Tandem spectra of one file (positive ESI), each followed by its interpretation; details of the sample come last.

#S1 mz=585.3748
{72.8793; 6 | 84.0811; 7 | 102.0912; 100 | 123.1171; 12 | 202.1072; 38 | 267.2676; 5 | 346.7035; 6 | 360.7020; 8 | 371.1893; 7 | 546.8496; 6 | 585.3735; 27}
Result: Best ion formula, uncertain: C30H53N2O9+. Observed at 139 s.
Fragment ions: 84.0811 C5H10N+; 102.0912 C5H12NO+; 123.1171 C9H15+; 202.1072 C9H16NO4+; 267.2676 C18H35O+; 585.3735 C30H53N2O9+ (precursor)
Possible structures for C30H52N2O9 [M+H]+ (probability): CC1(C)CC(OC(=O)CCC(=O)OC2CC(C)(C)N(CCOC(=O)CCC(=O)O)C(C)(C)C2)CC(C)(C)N1CCO (in silico) (10%); something else (90%)

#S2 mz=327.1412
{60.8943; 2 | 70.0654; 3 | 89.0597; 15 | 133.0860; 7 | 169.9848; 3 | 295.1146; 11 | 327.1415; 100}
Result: Mass differences fit CH4O to 295.1146. Small ions: 133.0860 C6H13O3+, 89.0597 C4H9O2+, 70.0654 C4H8N+. Commonly read as 133.0860 (polyethylene glycol unit), 89.0597 (polyethylene glycol unit), 70.0654 (proline immonium), though other structures fit. Observed at 139 s.

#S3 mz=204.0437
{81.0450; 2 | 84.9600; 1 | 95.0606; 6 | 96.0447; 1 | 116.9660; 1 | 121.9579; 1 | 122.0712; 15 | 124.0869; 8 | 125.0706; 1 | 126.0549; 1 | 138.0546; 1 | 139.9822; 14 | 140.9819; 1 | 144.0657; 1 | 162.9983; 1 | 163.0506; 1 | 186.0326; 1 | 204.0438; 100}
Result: Ion C6H10N3O3S+, likely [M+H]+ of C6H9N3O3S; structure open. Observed at 141 s.
Fragment ions: 81.0450 C4H5N2+; 95.0606 C5H7N2+; 96.0447 C5H6NO+; 122.0712 C6H8N3+; 124.0869 C6H10N3+; 125.0706 C6H9N2O+; 126.0549 C6H8NO2+; 144.0657 C6H10NO3+; 186.0326 C6H8N3O2S+; 204.0438 C6H10N3O3S+ (precursor)
Possible structures for C6H9N3O3S [M+H]+ (probability): (4-amino-2-methylpyrimidin-5-yl)methanesulfonic acid, Cc1ncc(CS(=O)(=O)O)c(N)n1 (6%); (4,6-dimethylpyrimidin-2-yl)sulfamic acid, Cc1cc(C)nc(NS(=O)(=O)O)n1 (6%); something else (88%)

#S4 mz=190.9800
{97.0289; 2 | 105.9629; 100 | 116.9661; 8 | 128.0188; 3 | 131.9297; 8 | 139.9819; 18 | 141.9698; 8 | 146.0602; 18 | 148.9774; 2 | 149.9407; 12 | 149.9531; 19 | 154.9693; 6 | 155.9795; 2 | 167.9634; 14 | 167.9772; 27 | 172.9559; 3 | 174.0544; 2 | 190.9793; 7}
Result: Reads as inorganic or metal-containing ion. Observed at 141 s.

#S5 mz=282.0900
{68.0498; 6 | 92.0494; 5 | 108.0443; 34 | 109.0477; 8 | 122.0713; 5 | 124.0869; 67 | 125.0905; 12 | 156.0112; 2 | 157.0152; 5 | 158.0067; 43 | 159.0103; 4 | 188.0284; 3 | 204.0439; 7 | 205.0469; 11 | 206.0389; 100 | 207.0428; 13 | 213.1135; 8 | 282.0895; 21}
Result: Small ions: 124.0869 C6H10N3+, 122.0713 C6H8N3+, 108.0443 C6H6NO+, 92.0494 C6H6N+, 68.0498 C4H6N+. Observed at 142 s.

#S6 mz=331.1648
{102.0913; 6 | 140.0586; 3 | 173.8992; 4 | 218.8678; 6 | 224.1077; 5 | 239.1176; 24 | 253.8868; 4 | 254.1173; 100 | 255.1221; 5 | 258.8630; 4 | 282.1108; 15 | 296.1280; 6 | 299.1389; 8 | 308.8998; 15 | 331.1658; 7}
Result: Best ion formula, uncertain: C18H23N2O4+. Observed at 143 s.
Fragment ions: 102.0913 C5H12NO+; 224.1077 C15H14NO+; 239.1176 C15H15N2O+; 254.1173 C16H16NO2+; 296.1280 C18H18NO3+; 299.1389 C17H19N2O3+; 331.1658 C18H23N2O4+ (precursor)

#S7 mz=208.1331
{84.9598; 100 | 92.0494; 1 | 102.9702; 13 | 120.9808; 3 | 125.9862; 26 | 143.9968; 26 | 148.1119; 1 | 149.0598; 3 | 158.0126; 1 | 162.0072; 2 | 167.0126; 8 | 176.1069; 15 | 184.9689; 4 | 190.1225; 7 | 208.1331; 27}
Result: Ion formula C12H18NO2+; adduct and structure open. This scan alone may not settle the call. Some main peaks are unassigned, so the spectrum may be mixed. Observed at 144 s.

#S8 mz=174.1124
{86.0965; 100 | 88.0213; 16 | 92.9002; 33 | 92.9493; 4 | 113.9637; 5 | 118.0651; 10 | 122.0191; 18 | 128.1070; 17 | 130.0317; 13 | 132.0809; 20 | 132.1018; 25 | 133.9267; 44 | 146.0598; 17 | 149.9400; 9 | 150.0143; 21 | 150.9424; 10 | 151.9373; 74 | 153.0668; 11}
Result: [M+H]+ of C8H15NO3; a weak lead is N-acetyl-l-leucine, CC(=O)NC(CC(C)C)C(=O)O or something close to it. Observed at 145 s.

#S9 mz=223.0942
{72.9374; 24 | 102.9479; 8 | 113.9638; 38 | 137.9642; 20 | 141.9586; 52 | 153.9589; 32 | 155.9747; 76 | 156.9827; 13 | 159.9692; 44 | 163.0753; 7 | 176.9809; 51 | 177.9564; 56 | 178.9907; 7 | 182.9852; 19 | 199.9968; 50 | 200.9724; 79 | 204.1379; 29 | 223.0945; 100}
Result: Reads as inorganic or metal-containing ion. Observed at 146 s.

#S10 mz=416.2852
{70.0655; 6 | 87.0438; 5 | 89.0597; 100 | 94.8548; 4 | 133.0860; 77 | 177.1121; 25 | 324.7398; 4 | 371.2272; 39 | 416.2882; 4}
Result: Ion C18H42NO9+, likely [M+NH4]+ of C18H38O9; structure open. Likely class: Organooxygen compounds. Observed at 148 s.
Fragment ions: 87.0438 C4H7O2+; 89.0597 C4H9O2+; 133.0860 C6H13O3+; 177.1121 C8H17O4+; 371.2272 C16H35O9+; 416.2882 C18H42NO9+ (precursor)
Possible structures for C18H38O9 [M+NH4]+ (probability): 3,6,9,12,15,18,21,24-octaoxahexacosan-1-ol, CCOCCOCCOCCOCCOCCOCCOCCOCCO (41%); something else (59%)

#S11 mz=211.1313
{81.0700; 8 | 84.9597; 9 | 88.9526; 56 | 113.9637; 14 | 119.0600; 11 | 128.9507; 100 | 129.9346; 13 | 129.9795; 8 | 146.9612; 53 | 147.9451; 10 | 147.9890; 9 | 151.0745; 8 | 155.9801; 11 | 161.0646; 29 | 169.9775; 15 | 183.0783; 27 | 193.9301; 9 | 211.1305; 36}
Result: Small ions: 81.0700 C6H9+. Observed at 149 s.

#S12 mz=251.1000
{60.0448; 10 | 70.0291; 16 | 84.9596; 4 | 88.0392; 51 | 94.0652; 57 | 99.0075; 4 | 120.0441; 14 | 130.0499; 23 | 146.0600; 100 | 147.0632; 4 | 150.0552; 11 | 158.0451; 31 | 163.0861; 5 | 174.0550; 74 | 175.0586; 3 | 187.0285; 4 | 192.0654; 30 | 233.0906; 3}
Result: Formula candidates: C10H16N2NaO4+, score 0.15. Small ions: 130.0499 C5H8NO3+, 94.0652 C6H8N+, 88.0392 C3H6NO2+, 70.0291 C3H4NO+, 60.0448 C2H6NO+. Observed at 149 s.

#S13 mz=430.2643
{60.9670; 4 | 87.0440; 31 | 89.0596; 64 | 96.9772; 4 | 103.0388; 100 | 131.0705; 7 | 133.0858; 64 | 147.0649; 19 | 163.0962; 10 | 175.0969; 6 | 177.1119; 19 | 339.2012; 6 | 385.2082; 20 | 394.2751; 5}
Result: [M+NH4]+ of C18H36O10; best candidate, uncertain: CCOC(=O)COCCOCCOCCOCCOCCOCCOCCO. Likely class: Carboxylic acids and derivatives. Observed at 150 s.
Fragment ions: 87.0440 C4H7O2+; 89.0596 C4H9O2+; 103.0388 C4H7O3+; 131.0705 C6H11O3+; 133.0858 C6H13O3+; 147.0649 C6H11O4+; 163.0962 C7H15O4+; 175.0969 C8H15O4+; 177.1119 C8H17O4+; 339.2012 C15H31O8+; 385.2082 C16H33O10+
Possible structures for C18H36O10 [M+NH4]+ (probability): CCOC(=O)COCCOCCOCCOCCOCCOCCOCCO (69%); COC(=O)CCOCCOCCOCCOCCOCCOCCOCCO (5%); something else (26%)

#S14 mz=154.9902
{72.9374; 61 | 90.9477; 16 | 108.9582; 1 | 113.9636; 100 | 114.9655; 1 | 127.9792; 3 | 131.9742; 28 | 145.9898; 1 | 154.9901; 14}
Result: Reads as inorganic or metal-containing ion. Observed at 151 s.

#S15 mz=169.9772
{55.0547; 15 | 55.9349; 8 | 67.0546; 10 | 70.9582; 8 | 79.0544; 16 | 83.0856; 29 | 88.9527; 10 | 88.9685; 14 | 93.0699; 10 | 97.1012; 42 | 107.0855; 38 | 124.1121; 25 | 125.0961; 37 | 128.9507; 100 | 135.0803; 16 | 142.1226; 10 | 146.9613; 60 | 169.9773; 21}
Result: Likely iron adduct ion: FeC4H6N2O2+. This scan alone may not settle the call. Observed at 152 s.

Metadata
Species: Mus musculus
Mass spectrometer: Q Exactive
This injection: method: C18 reverse phase, positive mode, Q Exactive; material: serum; extract: methanol-water (4:1); strain: C57BL/6N; treatment: sleep deprivation
Project: ONR Primary - plasma
